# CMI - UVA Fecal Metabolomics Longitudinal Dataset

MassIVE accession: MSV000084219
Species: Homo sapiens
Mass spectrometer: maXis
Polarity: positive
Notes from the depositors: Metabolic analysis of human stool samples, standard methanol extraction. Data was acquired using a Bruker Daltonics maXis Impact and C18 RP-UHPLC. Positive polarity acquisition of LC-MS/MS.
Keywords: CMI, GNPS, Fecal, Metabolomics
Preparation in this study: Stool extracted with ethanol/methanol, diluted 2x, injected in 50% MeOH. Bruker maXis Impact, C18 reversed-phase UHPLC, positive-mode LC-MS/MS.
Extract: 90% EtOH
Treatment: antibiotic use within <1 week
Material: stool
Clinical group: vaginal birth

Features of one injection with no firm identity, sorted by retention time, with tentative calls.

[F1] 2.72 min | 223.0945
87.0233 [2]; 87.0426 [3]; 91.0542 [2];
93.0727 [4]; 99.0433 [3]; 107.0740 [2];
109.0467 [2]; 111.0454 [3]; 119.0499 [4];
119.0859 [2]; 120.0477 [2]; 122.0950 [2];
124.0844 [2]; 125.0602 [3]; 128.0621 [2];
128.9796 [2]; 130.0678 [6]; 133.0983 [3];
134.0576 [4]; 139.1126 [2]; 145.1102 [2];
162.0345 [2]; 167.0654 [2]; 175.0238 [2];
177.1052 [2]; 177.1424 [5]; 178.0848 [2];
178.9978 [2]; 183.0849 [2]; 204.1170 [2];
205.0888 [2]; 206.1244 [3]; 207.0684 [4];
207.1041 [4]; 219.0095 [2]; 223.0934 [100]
Fragments: 139.1126 C9H15O+, 125.0602 C7H9O2+, 119.0499 C8H7O+, 99.0433 C5H7O2+. Tentative composition C10H16NaO4+.

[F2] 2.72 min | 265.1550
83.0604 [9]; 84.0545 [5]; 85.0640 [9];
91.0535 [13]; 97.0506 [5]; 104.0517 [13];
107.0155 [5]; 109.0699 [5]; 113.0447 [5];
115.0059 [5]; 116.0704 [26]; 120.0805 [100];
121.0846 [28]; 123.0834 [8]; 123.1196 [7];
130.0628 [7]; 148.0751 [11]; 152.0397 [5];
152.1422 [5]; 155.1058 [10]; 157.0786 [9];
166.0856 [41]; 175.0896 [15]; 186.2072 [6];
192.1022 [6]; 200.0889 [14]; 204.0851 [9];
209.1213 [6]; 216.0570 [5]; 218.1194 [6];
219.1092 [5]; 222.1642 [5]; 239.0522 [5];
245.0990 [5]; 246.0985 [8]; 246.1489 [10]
Main product ions: 166.0856 C9H12NO2+, 120.0805 C8H10N+. Likely formula C14H20N2O3 ([M+H]+, ion C14H21N2O3+). Class: Carboxylic acids and derivatives.

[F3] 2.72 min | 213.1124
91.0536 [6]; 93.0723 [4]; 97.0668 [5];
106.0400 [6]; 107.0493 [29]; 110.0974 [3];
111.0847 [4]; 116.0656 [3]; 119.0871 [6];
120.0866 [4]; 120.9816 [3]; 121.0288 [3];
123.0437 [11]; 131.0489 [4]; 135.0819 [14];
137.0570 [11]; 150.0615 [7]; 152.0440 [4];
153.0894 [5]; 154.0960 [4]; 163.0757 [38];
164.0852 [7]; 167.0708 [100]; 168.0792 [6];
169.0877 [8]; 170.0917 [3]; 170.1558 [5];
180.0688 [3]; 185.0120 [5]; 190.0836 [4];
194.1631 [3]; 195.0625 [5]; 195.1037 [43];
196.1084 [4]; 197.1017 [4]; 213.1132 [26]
Main product ions: 167.0708 C9H11O3+, 163.0757 C10H11O2+. Tentatively 4-(3-hydroxypropyl)-2,6-dimethoxyphenol, COc1cc(CCCO)cc(OC)c1O (C11H16O4, [M+H]+). Class: Phenols.
Possible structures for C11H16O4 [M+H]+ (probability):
  4-(3-hydroxypropyl)-2,6-dimethoxyphenol, COc1cc(CCCO)cc(OC)c1O 0.54
  none of these 0.46

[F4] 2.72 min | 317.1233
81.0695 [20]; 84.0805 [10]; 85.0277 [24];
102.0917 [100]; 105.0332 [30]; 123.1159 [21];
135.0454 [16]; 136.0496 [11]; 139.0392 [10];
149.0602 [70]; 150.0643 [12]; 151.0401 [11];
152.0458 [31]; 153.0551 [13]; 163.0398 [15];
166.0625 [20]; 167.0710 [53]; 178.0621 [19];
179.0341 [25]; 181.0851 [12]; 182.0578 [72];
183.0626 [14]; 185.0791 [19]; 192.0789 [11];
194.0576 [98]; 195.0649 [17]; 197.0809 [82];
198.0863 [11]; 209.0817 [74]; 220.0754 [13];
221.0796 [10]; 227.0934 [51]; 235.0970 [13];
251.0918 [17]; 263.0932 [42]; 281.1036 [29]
Main product ions: 209.0817 C11H13O4+, 197.0809 C10H13O4+, 167.0710 C9H11O3+, 149.0602 C9H9O2+. Likely formula C14H20O8 ([M+H]+, ion C14H21O8+).

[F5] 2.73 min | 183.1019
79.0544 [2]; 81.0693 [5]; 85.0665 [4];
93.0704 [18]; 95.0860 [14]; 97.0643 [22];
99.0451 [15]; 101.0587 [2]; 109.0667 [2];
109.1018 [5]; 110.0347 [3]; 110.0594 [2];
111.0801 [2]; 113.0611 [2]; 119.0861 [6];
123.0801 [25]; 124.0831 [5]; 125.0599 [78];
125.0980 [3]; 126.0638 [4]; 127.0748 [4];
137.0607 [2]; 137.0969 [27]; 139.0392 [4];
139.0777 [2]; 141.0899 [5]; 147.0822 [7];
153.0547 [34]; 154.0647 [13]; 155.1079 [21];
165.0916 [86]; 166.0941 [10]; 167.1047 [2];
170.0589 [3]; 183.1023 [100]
Fragment formulas: 165.0916 C10H13O2+, 153.0547 C8H9O3+, 137.0969 C9H13O+, 125.0599 C7H9O2+, 123.0801 C8H11O+, 97.0643 C6H9O+. Likely formula C10H14O3 ([M+H]+, ion C10H15O3+).

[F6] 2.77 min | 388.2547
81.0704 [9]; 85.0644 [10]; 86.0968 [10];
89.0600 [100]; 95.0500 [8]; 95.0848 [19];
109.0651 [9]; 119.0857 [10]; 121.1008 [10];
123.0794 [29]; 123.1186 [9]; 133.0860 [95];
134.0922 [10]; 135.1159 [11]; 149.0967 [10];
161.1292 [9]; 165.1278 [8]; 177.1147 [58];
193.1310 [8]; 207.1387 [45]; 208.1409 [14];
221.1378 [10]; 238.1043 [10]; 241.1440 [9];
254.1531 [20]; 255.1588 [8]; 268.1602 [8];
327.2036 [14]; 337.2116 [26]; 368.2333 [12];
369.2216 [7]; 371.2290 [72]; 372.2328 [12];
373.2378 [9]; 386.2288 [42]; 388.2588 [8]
Fragment formulas: 371.2290 C16H35O9+, 133.0860 C6H13O3+, 89.0600 C4H9O2+. Tentative composition C16H38NO9+.

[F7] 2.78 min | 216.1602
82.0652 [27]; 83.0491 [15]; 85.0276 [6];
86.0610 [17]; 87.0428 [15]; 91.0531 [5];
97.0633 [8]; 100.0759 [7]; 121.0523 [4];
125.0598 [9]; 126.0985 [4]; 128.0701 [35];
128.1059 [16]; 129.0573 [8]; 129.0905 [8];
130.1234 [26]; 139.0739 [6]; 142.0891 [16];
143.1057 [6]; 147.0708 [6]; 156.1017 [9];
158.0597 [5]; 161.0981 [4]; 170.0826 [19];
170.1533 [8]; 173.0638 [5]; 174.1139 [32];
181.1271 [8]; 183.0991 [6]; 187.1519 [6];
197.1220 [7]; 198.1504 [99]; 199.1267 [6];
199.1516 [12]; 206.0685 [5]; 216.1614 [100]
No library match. No formula scored well. Precursor loses H2O to 198.1504, C3H6 to 174.1139. Low-mass fragments fit 156.1017 C8H14NO2+, 100.0759 C5H10NO+, 83.0491 C5H7O+, 82.0652 C5H8N+.

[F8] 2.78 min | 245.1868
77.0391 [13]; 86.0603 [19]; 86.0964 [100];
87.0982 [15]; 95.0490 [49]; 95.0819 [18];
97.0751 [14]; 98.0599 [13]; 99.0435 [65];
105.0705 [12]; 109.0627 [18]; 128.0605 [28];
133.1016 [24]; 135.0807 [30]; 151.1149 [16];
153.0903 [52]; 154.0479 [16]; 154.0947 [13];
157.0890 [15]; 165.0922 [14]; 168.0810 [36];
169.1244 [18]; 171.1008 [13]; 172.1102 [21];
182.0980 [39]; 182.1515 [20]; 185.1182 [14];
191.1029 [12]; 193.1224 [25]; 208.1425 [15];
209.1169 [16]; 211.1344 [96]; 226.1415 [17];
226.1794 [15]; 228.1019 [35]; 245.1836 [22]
Composition C12H25N2O3+; not identified further. A better scan would help confirm this.

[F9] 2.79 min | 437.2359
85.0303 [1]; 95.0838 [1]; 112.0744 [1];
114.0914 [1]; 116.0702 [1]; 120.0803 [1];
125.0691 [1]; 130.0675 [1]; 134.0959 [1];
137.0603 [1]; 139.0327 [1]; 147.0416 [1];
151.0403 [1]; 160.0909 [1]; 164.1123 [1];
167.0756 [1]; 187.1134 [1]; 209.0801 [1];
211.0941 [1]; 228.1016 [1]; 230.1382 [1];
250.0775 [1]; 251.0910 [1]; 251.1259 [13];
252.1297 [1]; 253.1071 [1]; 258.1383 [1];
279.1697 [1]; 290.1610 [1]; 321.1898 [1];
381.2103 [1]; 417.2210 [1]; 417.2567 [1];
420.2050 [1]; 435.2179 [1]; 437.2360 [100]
Tentative composition C18H38NaO10+. Another ion of the same compound would help confirm this.

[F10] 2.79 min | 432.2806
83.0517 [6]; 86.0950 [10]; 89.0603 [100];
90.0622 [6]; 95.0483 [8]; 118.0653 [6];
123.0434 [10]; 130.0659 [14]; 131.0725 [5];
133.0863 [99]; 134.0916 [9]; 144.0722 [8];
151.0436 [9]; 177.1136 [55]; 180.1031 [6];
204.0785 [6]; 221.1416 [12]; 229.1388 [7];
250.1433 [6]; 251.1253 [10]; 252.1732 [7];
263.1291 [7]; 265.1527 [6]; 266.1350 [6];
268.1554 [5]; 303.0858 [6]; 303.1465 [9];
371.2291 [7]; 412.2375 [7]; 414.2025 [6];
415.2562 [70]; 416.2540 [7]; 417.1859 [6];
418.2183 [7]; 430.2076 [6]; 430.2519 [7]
Tentatively Nonaethylene glycol, OCCOCCOCCOCCOCCOCCOCCOCCOCCO (C18H38O10, [M+NH4]+). Another ion of the same compound would help confirm this.

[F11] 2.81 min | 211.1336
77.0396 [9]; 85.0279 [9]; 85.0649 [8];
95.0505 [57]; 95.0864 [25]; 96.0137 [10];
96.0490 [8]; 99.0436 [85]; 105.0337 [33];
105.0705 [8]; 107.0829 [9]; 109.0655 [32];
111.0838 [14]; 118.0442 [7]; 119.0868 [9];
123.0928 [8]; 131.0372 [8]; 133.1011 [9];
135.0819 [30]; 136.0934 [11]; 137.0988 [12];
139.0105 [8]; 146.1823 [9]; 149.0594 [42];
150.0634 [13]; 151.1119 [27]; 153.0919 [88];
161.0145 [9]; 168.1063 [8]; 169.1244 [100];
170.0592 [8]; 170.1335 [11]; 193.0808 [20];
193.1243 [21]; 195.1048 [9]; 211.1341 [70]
Likely formula C12H18O3 ([M+H]+, ion C12H19O3+). A better scan would help confirm this.
Possible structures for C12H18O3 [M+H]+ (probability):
  CC(=O)C=CC1C2(C)CC(O)CC1(C)O2 0.10
  none of these 0.90

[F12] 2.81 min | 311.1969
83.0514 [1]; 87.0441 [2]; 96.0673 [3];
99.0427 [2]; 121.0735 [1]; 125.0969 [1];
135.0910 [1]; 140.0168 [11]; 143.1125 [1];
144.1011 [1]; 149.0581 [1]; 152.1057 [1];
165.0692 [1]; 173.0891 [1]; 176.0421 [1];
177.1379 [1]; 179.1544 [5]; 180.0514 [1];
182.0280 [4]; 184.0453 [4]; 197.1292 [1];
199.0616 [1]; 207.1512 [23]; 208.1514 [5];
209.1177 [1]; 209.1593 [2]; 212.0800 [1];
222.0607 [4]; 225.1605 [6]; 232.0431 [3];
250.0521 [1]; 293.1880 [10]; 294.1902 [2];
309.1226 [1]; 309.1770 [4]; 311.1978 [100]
Tentative composition C16H27N2O4+. A better scan would help confirm this.

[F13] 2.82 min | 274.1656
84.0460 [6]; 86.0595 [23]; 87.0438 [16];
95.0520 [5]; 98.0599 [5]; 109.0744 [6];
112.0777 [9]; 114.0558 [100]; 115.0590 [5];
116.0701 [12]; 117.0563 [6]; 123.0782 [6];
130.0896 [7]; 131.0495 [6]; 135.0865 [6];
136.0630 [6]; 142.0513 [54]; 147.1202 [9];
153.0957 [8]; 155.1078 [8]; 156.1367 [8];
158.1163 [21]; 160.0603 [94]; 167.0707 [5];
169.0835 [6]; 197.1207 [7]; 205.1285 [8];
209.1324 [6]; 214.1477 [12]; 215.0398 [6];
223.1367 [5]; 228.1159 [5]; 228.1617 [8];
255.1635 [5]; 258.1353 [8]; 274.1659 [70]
Tentative composition C13H24NO5+. A better scan would help confirm this.

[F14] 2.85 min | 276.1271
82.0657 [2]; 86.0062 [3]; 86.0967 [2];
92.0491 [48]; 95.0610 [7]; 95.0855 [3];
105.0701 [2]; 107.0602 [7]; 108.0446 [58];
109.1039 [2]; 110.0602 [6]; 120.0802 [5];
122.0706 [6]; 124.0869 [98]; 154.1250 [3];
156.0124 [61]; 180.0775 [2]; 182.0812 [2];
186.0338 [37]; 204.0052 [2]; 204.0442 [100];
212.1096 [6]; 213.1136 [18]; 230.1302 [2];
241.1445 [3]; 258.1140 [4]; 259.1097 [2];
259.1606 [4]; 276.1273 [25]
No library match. No formula scored well. Low-mass fragments fit 124.0869 C6H10N3+, 110.0602 C6H8NO+, 107.0602 C6H7N2+, 95.0610 C5H7N2+, 92.0491 C6H6N+.

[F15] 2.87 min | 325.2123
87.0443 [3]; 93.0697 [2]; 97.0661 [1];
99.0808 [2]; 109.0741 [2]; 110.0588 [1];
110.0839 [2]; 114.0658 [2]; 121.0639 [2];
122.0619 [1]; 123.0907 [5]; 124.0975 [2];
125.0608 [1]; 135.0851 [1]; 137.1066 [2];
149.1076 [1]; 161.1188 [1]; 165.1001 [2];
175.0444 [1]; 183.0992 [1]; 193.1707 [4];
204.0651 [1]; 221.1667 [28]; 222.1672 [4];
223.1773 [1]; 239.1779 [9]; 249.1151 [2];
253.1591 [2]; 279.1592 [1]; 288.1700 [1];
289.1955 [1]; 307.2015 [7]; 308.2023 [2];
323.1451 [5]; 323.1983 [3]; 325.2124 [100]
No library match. No formula scored well. Precursor loses H2O to 307.2015, C5H8O4 to 193.1707. Low-mass fragments fit 114.0658 C4H8N3O+, 99.0808 C6H11O+, 93.0697 C7H9+, 87.0443 C4H7O2+.

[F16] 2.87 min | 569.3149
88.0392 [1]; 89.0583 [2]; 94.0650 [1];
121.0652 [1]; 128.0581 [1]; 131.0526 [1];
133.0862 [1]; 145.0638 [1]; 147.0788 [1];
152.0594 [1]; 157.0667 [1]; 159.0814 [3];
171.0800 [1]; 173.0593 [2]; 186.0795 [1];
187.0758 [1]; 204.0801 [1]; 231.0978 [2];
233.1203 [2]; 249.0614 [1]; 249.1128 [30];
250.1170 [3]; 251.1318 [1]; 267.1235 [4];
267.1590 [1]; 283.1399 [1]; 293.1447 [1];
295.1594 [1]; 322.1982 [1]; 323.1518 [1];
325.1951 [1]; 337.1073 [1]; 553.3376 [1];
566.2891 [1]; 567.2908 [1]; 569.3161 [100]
[M+Na]+ of C24H50O13, probably dodecaethylene glycol, OCCOCCOCCOCCOCCOCCOCCOCCOCCOCCOCCOCCO. Another ion of the same compound would help confirm this.
